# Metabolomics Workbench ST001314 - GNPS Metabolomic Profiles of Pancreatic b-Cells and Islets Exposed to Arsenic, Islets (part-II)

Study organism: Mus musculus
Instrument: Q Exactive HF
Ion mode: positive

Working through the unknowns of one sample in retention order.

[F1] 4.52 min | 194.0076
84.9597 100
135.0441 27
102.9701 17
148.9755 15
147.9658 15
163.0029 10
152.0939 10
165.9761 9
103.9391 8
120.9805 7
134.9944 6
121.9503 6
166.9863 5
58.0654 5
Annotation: Likely inorganic or metal-containing ion. Estimated probability 0.80.

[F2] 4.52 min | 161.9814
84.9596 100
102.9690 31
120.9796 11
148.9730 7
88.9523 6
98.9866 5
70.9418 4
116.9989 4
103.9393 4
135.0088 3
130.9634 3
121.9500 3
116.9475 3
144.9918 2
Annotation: Likely inorganic or metal-containing ion. Estimated probability 0.80.

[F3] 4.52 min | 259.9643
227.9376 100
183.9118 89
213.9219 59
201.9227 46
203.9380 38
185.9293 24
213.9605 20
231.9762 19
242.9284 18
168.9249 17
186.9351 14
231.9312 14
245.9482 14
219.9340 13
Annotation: Likely inorganic or metal-containing ion. Estimated probability 0.80.

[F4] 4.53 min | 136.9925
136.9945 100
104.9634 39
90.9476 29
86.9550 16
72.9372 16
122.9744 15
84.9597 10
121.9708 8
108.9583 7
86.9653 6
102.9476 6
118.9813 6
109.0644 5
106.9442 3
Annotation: Likely inorganic or metal-containing ion. Estimated probability 0.80.

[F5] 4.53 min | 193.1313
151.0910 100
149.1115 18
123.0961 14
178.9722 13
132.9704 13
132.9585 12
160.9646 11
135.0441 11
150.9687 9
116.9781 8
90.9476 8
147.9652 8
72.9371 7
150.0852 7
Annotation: Likely inorganic or metal-containing ion. This scan alone may not settle the call. Estimated probability 0.78.

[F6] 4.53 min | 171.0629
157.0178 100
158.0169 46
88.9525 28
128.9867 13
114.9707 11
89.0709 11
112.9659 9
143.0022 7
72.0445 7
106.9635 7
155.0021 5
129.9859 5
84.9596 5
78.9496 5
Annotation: Tentative composition C6H12NaO4+. The call may need more than this one scan. Some main peaks are unassigned, so the spectrum may be mixed.

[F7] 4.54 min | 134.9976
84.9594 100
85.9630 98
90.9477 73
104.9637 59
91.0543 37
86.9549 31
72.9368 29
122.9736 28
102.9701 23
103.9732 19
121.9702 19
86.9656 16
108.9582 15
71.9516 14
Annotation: Likely inorganic or metal-containing ion. Estimated probability 0.80.

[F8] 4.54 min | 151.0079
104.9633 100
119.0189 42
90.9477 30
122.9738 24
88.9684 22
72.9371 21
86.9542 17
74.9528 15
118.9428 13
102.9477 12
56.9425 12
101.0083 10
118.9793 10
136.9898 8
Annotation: Likely inorganic or metal-containing ion. Estimated probability 0.80.

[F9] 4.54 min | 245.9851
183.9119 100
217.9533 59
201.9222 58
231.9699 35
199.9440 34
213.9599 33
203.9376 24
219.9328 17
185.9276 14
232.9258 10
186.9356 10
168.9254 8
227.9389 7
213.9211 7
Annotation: Likely inorganic or metal-containing ion. Estimated probability 0.80.

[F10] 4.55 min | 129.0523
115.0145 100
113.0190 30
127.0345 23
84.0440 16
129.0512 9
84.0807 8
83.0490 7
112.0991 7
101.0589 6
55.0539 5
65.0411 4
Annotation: Probably not a sample metabolite as such: magnesium adduct ion, MgC6H10Na+. Estimated probability 0.62.

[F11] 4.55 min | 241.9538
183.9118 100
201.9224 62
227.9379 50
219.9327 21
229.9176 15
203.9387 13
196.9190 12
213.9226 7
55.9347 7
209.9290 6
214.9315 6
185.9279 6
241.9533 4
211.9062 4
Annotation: Likely inorganic or metal-containing ion. Estimated probability 0.80.

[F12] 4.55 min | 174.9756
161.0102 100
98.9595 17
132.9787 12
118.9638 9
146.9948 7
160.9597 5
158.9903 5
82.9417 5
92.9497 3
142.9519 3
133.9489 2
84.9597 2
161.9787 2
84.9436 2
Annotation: Likely inorganic or metal-containing ion. Estimated probability 0.80.

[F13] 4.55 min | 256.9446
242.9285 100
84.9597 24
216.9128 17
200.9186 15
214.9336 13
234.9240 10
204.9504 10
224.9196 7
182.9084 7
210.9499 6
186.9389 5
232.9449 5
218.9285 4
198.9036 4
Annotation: Likely inorganic or metal-containing ion. Estimated probability 0.80.

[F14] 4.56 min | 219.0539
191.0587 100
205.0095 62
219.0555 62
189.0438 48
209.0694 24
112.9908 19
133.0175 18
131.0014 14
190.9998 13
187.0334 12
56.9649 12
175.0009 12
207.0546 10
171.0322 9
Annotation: Probably not a sample metabolite as such: calcium adduct ion, CaC7H15O5+. This scan alone may not settle the call. Estimated probability 0.95.

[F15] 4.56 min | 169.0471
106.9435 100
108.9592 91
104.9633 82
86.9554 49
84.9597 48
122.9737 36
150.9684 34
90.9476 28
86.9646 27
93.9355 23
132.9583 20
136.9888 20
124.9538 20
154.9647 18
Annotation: Likely inorganic or metal-containing ion. Estimated probability 0.80.

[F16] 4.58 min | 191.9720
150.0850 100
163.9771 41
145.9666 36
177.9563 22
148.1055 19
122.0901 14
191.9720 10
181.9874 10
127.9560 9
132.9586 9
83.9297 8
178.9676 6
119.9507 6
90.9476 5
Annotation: Likely inorganic or metal-containing ion. Estimated probability 0.80.

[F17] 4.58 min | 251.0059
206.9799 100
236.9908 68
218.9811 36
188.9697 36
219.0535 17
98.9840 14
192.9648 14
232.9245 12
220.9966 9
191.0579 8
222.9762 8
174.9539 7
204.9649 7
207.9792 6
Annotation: Likely inorganic or metal-containing ion. Estimated probability 0.80.

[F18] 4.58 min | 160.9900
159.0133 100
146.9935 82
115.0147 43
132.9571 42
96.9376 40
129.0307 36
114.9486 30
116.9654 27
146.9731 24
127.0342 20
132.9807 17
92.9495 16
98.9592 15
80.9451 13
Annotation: Neutral losses: C2H6O to 114.9486. Formula: undetermined. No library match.

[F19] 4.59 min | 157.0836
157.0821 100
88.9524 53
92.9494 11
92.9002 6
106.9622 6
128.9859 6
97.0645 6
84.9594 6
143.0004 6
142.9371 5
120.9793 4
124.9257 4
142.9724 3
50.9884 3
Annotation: Likely inorganic or metal-containing ion. This scan alone may not settle the call. Estimated probability 0.78.

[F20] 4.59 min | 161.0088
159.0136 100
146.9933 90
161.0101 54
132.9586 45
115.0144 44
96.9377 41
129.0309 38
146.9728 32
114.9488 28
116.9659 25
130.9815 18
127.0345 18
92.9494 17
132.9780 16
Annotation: Neutral losses: C2H4 to 132.9780. Formula: undetermined. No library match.

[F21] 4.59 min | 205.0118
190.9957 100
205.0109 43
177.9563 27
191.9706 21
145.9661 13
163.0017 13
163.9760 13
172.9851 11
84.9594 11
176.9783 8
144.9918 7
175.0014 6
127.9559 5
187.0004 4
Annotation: Likely inorganic or metal-containing ion. Estimated probability 0.80.

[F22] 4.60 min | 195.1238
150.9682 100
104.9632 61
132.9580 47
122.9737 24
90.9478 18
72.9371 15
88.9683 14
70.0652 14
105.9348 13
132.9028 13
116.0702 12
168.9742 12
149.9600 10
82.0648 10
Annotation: Formula: undetermined. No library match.

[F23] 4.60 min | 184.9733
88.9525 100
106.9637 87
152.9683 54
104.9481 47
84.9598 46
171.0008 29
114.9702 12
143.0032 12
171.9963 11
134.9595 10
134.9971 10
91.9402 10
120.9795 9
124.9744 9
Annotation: Likely inorganic or metal-containing ion. Estimated probability 0.80.

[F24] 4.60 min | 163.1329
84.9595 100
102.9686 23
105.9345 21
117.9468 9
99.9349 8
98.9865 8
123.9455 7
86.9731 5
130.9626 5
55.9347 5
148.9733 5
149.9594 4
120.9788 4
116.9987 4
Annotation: Likely inorganic or metal-containing ion. Estimated probability 0.80.

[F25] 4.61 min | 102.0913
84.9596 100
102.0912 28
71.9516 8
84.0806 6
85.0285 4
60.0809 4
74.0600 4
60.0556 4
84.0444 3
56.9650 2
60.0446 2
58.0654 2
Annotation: Tentative composition C5H12NO+. May be an in-source fragment. Some main peaks are unassigned, so the spectrum may be mixed.

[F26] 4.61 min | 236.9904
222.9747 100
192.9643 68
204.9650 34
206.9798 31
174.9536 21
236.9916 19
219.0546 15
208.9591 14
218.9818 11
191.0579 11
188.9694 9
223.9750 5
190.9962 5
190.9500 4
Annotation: Likely inorganic or metal-containing ion. Estimated probability 0.80.

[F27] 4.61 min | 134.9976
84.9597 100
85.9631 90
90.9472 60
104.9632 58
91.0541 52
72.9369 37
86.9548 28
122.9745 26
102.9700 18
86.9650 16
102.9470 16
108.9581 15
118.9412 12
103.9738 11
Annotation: Likely inorganic or metal-containing ion. Estimated probability 0.80.

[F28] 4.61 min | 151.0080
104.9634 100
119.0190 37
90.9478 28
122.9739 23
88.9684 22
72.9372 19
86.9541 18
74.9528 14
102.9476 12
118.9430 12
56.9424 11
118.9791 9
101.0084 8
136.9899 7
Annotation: Likely inorganic or metal-containing ion. Estimated probability 0.80.

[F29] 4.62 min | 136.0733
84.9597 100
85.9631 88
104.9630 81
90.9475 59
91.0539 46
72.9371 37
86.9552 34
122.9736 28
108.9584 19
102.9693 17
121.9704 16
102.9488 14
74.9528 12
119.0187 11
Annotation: Likely inorganic or metal-containing ion. Estimated probability 0.80.
